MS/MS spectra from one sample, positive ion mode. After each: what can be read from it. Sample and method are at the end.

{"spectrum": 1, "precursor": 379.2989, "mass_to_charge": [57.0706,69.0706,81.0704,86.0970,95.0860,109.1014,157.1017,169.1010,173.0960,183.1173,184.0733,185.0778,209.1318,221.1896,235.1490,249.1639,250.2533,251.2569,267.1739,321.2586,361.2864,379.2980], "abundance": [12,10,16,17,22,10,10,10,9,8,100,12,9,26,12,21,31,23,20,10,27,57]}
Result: Low-mass fragments fit 169.1010 C13H13+, 157.1017 C12H13+, 109.1014 C8H13+, 95.0860 C7H11+, 86.0970 C5H12N+, 81.0704 C6H9+, 69.0706 C5H9+, 57.0706 C4H9+. Eluted at 17.7 min.

{"spectrum": 2, "z": "1+", "precursor": 480.3076, "mass_to_charge": [57.0343,57.0705,67.0550,69.0705,71.0862,81.0705,83.0861,85.1016,95.0859,97.1018,109.1015,123.1172,162.1214,285.2780,341.3046], "abundance": [7,18,6,8,16,8,7,12,15,10,9,5,4,7,100], "annotation": ["C3H5O+","C4H9+","C5H7+","C5H9+","C5H11+","C6H9+","C6H11+","C6H13+","C7H11+","C7H13+","C8H13+","C9H15+","","","C21H41O3+"]}
Result: Best ion formula, uncertain: C23H47NO7P+. Class: Glycerophospholipids. (p = 0.85). Eluted at 17.7 min.

{"spectrum": 3, "z": "1+", "precursor": 468.3444, "mass_to_charge": [57.0342,57.0706,57.9701,62.0608,69.0703,71.0862,75.0446,85.0082,85.1017,98.9848,142.0264,145.9208,155.0108,173.0215,180.7810,462.4526], "abundance": [19,43,4,100,5,48,91,5,32,33,16,6,18,9,5,7], "annotation": ["C3H5O+","C4H9+","","C2H8NO+","C5H9+","C5H11+","C3H7O2+","","C6H13+","H4O4P+","C2H9NO4P+","","C3H8O5P+","C3H10O6P+","",""]}
Result: Tentatively the lipid LPE O-18:0 (C23H50NO6P, [M+H]+). (p = 0.69). Eluted at 18.4 min.

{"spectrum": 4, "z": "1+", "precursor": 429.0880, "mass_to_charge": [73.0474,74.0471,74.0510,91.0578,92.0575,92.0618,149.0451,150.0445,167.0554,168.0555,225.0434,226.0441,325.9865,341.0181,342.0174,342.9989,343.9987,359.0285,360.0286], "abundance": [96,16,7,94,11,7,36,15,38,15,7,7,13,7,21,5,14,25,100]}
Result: Low-mass fragments fit 168.0555 C10H6N3+, 149.0451 C5H9O5+. Eluted at 18.8 min.

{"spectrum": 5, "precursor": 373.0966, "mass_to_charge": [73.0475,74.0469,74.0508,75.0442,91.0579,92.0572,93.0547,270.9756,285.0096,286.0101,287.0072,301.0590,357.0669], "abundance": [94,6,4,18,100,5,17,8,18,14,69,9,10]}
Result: Reads as siloxane background ion. (p = 0.95). Eluted at 18.8 min.

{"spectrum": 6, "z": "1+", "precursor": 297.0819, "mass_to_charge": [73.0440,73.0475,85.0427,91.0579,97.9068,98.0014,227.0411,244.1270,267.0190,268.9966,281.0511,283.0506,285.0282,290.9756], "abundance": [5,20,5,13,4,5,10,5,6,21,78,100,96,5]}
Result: Reads as iron adduct ion (FeC10H25O4S+). (p = 0.84). Eluted at 18.8 min.

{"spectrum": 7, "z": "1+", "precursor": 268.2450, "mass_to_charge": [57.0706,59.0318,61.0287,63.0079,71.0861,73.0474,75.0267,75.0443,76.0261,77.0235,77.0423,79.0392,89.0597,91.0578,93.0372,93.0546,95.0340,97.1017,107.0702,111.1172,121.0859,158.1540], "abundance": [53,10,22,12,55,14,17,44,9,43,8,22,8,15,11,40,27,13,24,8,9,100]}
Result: Low-mass fragments fit 61.0287 C2H5O2+. Eluted at 19.4 min.

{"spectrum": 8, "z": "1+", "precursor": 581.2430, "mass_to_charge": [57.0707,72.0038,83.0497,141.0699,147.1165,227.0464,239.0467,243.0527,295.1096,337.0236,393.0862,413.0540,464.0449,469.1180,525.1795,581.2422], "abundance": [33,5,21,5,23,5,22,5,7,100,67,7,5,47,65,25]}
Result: Low-mass fragments fit 141.0699 C11H9+, 83.0497 C5H7O+. Eluted at 19.7 min.

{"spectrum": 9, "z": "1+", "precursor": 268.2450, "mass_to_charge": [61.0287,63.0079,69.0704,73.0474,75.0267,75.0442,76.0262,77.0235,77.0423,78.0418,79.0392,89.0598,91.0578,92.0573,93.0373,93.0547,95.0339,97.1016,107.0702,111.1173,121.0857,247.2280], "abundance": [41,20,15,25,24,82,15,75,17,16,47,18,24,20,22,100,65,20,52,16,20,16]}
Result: Low-mass fragments fit 61.0287 C2H5O2+. Eluted at 20.1 min.

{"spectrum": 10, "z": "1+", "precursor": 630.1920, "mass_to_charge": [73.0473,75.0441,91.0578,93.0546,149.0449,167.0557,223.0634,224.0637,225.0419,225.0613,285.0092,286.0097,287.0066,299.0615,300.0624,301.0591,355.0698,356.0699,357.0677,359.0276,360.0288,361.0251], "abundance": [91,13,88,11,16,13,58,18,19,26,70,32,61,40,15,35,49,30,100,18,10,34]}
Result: Low-mass fragments fit 149.0449 C5H9O5+, 93.0546 C3H9O3+, 75.0441 C3H7O2+. Eluted at 21.7 min.

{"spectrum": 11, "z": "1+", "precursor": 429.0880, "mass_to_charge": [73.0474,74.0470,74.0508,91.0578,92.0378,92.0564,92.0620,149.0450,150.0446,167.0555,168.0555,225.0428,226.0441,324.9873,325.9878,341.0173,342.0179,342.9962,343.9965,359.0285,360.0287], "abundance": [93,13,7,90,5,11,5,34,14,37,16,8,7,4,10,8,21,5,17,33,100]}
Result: Low-mass fragments fit 168.0555 C10H6N3+, 149.0450 C5H9O5+. Eluted at 22.8 min.

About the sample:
Species: Caenorhabditis elegans
Mass spectrometer: Q Exactive HF
Material: spent medium (exo-metabolome)
Method: MS2 acquisition: inc1
Genotype: wild type (N2)
Data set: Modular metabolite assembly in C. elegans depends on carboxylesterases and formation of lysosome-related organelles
